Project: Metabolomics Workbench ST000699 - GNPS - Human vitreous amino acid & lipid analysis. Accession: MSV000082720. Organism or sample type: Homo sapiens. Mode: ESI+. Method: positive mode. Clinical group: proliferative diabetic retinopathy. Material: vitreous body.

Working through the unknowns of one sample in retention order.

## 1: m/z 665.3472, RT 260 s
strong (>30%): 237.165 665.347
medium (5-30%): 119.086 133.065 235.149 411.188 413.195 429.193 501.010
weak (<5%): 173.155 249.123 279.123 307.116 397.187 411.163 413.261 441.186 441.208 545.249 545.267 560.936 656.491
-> By mass alone: 173.155 C10H21O2+, 119.086 C9H11+.

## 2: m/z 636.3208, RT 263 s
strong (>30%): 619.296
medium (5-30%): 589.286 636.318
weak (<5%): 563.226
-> Mass differences fit NH3 to 619.296.

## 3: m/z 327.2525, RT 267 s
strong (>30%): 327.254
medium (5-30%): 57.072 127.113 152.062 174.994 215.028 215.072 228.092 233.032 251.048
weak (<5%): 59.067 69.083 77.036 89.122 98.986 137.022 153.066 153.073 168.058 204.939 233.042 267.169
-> Best ion formula, uncertain: C19H35O4+. The call may need more than this one scan.

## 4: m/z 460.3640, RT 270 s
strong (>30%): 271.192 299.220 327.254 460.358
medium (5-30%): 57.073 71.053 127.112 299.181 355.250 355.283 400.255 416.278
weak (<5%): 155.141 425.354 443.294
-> Tentative formulas, best first: C25H50NO6+ (score 0.59, explains 56%). Assuming C25H50NO6+: fragments: 355.283 C21H39O4+, 327.254 C19H35O4+, 299.220 C17H31O4+, 271.192 C15H27O4+, 127.112 C8H15O+.

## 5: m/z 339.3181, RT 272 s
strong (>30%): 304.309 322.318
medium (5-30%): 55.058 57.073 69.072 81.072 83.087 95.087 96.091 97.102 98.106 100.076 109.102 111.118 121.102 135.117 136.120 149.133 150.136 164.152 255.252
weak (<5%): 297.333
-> By mass alone: 135.117 C10H15+, 121.102 C9H13+, 111.118 C8H15+, 109.102 C8H13+, 100.076 C5H10NO+, 97.102 C7H13+.

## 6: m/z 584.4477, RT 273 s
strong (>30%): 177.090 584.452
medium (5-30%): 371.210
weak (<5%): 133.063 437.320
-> Best ion formula, uncertain: C33H62NO7+. This scan alone may not settle the call.
Assigned peaks: 177.090 = C11H13O2+; 584.452 = precursor

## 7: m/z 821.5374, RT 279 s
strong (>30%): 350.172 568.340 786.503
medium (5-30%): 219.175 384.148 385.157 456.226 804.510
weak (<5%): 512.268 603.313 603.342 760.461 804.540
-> Mass differences fit NH3 to 804.510, H2O + NH3 to 786.503.

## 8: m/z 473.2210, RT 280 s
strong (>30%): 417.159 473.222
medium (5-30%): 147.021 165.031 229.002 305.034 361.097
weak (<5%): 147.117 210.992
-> Mass differences fit C4H8 to 417.159. Tentative formulas, best first: C23H39O6P2+ (score 0.24, explains 97%).

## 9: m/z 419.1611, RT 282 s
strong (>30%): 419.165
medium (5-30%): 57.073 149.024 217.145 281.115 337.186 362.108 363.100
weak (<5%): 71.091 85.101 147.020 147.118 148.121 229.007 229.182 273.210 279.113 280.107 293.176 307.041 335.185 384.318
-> Mass differences fit C4H8 to 363.100. By mass alone: 147.118 C11H15+, 85.101 C6H13+.

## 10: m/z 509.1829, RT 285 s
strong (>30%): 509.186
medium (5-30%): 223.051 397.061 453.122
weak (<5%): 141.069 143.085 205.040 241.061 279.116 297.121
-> Reads as metal adduct ion.

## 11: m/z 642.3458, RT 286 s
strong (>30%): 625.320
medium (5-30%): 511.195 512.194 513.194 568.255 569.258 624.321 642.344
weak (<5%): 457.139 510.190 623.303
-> Mass differences fit NH3 to 625.320. Tentative formulas, best first: C39H46F2N3O3+ (score 0.10, explains 74%).

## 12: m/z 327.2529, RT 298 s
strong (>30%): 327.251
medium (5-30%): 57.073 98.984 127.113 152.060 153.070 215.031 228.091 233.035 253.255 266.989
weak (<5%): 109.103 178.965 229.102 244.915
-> Best ion formula, uncertain: C19H35O4+. The call may need more than this one scan.

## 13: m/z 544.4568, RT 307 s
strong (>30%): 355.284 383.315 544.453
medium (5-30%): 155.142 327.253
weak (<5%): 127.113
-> Tentative formulas, best first: C31H62NO6+ (score 0.86, explains 85%). Assuming C31H62NO6+: peaks explained: 383.315 C23H43O4+, 355.284 C21H39O4+, 327.253 C19H35O4+, 155.142 C10H19O+. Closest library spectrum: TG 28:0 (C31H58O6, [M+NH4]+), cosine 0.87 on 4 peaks; too weak to name it.

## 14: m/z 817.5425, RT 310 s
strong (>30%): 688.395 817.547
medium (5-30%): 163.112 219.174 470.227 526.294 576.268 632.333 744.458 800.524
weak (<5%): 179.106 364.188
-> Best ion formula, uncertain: C48H73N4O7+. This scan alone may not settle the call.
Assigned peaks: 163.112 = C11H15O+; 219.174 = C15H23O+; 364.188 = C18H26N3O5+; 470.227 = C25H32N3O6+; 576.268 = C32H38N3O7+; 632.333 = C36H46N3O7+; 688.395 = C40H54N3O7+; 744.458 = C44H62N3O7+; 800.524 = C48H70N3O7+; 817.547 = precursor

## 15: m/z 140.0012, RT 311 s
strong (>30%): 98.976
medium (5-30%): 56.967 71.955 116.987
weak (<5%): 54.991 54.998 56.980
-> Reads as inorganic or metal-containing ion.
